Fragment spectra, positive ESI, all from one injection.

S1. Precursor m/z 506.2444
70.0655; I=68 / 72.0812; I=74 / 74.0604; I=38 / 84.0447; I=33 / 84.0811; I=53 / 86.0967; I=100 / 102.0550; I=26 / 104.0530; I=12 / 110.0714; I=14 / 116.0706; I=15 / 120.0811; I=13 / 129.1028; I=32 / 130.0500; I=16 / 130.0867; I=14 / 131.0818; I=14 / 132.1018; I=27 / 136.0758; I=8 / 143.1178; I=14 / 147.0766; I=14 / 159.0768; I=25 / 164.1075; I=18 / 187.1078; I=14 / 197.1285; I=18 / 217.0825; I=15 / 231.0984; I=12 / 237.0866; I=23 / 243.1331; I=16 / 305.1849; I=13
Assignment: Small ions: 164.1075 C10H14NO+, 147.0766 C5H11N2O3+, 131.0818 C5H11N2O2+, 130.0867 C6H12NO2+, 130.0500 C5H8NO3+, 116.0706 C5H10NO2+, 102.0550 C4H8NO2+, 86.0967 C5H12N+, 84.0811 C5H10N+, 84.0447 C4H6NO+, 74.0604 C3H8NO+, 72.0812 C4H10N+, 70.0655 C4H8N+. RT 1.3 min.

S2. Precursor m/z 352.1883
70.0655; I=18 = C4H8N+ / 72.0812; I=94 = C4H10N+ / 84.0446; I=13 = C4H6NO+ / 84.0810; I=20 = C5H10N+ / 86.0966; I=34 = C5H12N+ / 102.0551; I=10 = C4H8NO2+ / 110.0717; I=5 = C5H8N3+ / 120.0809; I=47 / 124.0393; I=6 = C6H6NO2+ / 127.0867; I=10 = C6H11N2O+ / 129.1023; I=15 / 130.0864; I=6 = C6H12NO2+ / 136.0759; I=23 = C8H10NO+ / 141.0660; I=20 = C6H9N2O2+ / 143.1181; I=100 = C7H15N2O+ / 144.1217; I=6 / 158.0926; I=10 = C6H12N3O2+ / 159.0767; I=15 = C6H11N2O3+ / 165.0547; I=14 = C9H9O3+ / 166.0865; I=39 = C9H12NO2+ / 171.1130; I=47 = C8H15N2O2+ / 177.1023; I=8 = C10H13N2O+ / 182.0814; I=35 = C9H12NO3+ / 186.0876; I=7 = C7H12N3O3+ / 187.0717; I=10 = C7H11N2O4+ / 223.1079; I=12 = C11H15N2O3+ / 253.1184; I=7 = C12H17N2O4+ / 352.1870; I=10 = C17H26N3O5+ precursor
Assignment: Tentatively Ala-Val-Tyr, CC(N)C(=O)NC(C(=O)NC(Cc1ccc(O)cc1)C(=O)O)C(C)C or a related isomer (C17H25N3O5, [M+H]+). RT 1.3 min.

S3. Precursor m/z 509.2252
56.0501; I=3 / 70.0656; I=100 = C4H8N+ / 71.0689; I=3 / 72.0812; I=24 = C4H10N+ / 74.0605; I=10 = C3H8NO+ / 84.0448; I=10 = C4H6NO+ / 84.0810; I=11 = C5H10N+ / 86.0968; I=19 = C5H12N+ / 88.0393; I=5 = C3H6NO2+ / 101.0711; I=6 = C4H9N2O+ / 102.0550; I=6 = C4H8NO2+ / 110.0716; I=15 = C5H8N3+ / 116.0707; I=6 = C5H10NO2+ / 118.0865; I=5 = C5H12NO2+ / 120.0808; I=14 / 129.0660; I=5 = C5H9N2O2+ / 129.1024; I=8 / 130.0862; I=5 = C6H12NO2+ / 136.0761; I=11 = C8H10NO+ / 140.0707; I=5 = C7H10NO2+ / 168.0661; I=5 = C8H10NO3+ / 182.0813; I=5 = C9H12NO3+ / 195.0878; I=6 = C8H11N4O2+ / 203.1027; I=7 = C8H15N2O4+ / 230.0770; I=5 = C8H12N3O5+ / 231.0976; I=6 = C9H15N2O5+ / 279.1340; I=84 = C14H19N2O4+ / 280.1368; I=13
Assignment: Ion formula probably C23H33N4O9+. Another ion of the same compound would help confirm this. RT 1.3 min.

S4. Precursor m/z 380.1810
70.0656; I=8 = C4H8N+ / 72.0812; I=59 = C4H10N+ / 73.0845; I=3 / 74.0604; I=18 = C3H8NO+ / 84.0447; I=5 = C4H6NO+ / 84.0810; I=10 = C5H10N+ / 86.0967; I=14 = C5H12N+ / 87.0555; I=3 / 102.0551; I=3 / 110.0714; I=3 / 116.0708; I=3 / 120.0810; I=100 / 121.0844; I=7 / 129.0661; I=5 = C5H9N2O2+ / 129.1024; I=6 / 130.0863; I=3 / 159.0767; I=3 / 166.0867; I=4 = C9H12NO2+ / 171.0768; I=5 = C7H11N2O3+ / 188.1031; I=4 / 201.1235; I=4 / 216.0985; I=10 = C8H14N3O4+ / 219.1497; I=45 = C13H19N2O+ / 220.1528; I=7 / 247.1445; I=13 = C14H19N2O2+ / 281.1131; I=7 = C13H17N2O5+ / 318.1444; I=3 / 363.1660; I=2
Assignment: [M+H]+ of C18H25N3O6; probably Val-Phe-Asp, CC(C)C(N)C(=O)NC(Cc1ccccc1)C(=O)NC(CC(=O)O)C(=O)O or a near isomer. Class: Polypeptides. RT 1.3 min.
Ranked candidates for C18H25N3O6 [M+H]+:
Val-Phe-Asp, CC(C)C(N)C(=O)NC(Cc1ccccc1)C(=O)NC(CC(=O)O)C(=O)O (70%)
not listed (30%)

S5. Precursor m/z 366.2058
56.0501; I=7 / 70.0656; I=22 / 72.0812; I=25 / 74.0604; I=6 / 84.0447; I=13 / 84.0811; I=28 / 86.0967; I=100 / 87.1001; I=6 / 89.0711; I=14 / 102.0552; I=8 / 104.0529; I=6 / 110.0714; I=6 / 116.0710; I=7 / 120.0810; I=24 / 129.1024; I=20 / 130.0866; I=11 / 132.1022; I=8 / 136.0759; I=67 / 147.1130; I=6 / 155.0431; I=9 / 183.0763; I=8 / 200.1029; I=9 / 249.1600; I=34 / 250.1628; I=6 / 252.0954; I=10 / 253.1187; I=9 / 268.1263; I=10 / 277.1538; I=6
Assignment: Formula candidates: C15H32N3O5S+ (score 0.09, explains 85%). Small ions: 147.1130 C6H15N2O2+, 136.0759 C8H10NO+, 132.1022 C6H14NO2+, 130.0866 C6H12NO2+, 116.0710 C5H10NO2+, 102.0552 C4H8NO2+, 89.0711 C3H9N2O+, 86.0967 C5H12N+, 84.0811 C5H10N+, 84.0447 C4H6NO+, 74.0604 C3H8NO+, 72.0812 C4H10N+, 70.0656 C4H8N+, 56.0501 C3H6N+. RT 1.3 min.

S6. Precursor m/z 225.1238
58.0656; I=2 / 70.0656; I=5 = C4H8N+ / 84.0811; I=20 = C5H10N+ / 86.0967; I=4 = C5H12N+ / 93.0701; I=5 = C7H9+ / 120.0810; I=4 / 121.0648; I=3 / 129.1028; I=3 / 130.0865; I=9 = C6H12NO2+ / 134.0966; I=79 = C9H12N+ / 135.1000; I=8 / 136.0759; I=10 = C8H10NO+ / 155.9754; I=2 / 161.1077; I=100 = C10H13N2+ / 162.0910; I=2 / 162.1111; I=11 / 165.0548; I=10 = C9H9O3+ / 179.1183; I=10 = C10H15N2O+ / 180.1010; I=4 / 197.1287; I=21 = C10H17N2O2+ / 198.1322; I=3 / 225.1238; I=15 = C11H17N2O3+ precursor
Assignment: Ion C11H17N2O3+, likely [M+H]+ of C11H16N2O3; structure open. Class: Carboxylic acids and derivatives. RT 1.3 min.
Ranked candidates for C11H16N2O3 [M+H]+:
2-amino-6-(2-formylpyrrol-1-yl)hexanoic acid, NC(CCCCn1cccc1C=O)C(=O)O (20%)
O=CNC(CCCCn1cccc1)C(=O)O (in silico) (5%)
not listed (75%)

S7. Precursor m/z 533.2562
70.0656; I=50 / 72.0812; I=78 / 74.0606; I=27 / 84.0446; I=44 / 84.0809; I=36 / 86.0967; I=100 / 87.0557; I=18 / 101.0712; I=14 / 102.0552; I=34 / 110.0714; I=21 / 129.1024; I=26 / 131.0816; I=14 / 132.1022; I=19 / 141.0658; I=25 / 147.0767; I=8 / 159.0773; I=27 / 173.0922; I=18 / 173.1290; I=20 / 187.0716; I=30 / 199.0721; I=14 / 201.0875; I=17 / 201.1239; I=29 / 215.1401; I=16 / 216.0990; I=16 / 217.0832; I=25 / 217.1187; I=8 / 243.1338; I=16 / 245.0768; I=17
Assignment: Formula candidates: C20H41N2O14+ (score 0.11, explains 96%). Small ions: 173.0922 C7H13N2O3+, 147.0767 C5H11N2O3+, 141.0658 C6H9N2O2+, 132.1022 C6H14NO2+, 131.0816 C5H11N2O2+, 102.0552 C4H8NO2+, 101.0712 C4H9N2O+, 87.0557 C3H7N2O+, 86.0967 C5H12N+, 84.0809 C5H10N+, 84.0446 C4H6NO+, 74.0606 C3H8NO+, 72.0812 C4H10N+, 70.0656 C4H8N+. RT 1.3 min.

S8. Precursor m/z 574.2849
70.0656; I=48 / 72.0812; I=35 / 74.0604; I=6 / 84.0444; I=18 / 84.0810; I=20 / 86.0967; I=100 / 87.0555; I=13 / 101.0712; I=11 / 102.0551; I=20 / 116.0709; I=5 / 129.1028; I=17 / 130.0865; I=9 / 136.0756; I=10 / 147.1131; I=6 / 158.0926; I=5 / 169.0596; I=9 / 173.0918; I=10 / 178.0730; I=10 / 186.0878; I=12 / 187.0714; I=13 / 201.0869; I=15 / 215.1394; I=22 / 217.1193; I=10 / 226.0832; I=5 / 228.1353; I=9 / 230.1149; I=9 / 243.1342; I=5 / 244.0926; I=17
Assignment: Small ions: 173.0918 C7H13N2O3+, 147.1131 C6H15N2O2+, 130.0865 C6H12NO2+, 102.0551 C4H8NO2+, 101.0712 C4H9N2O+, 87.0555 C3H7N2O+, 86.0967 C5H12N+, 84.0810 C5H10N+, 84.0444 C4H6NO+, 74.0604 C3H8NO+, 72.0812 C4H10N+, 70.0656 C4H8N+. RT 1.3 min.

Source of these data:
Source: Mus musculus
MS platform: Q Exactive
Study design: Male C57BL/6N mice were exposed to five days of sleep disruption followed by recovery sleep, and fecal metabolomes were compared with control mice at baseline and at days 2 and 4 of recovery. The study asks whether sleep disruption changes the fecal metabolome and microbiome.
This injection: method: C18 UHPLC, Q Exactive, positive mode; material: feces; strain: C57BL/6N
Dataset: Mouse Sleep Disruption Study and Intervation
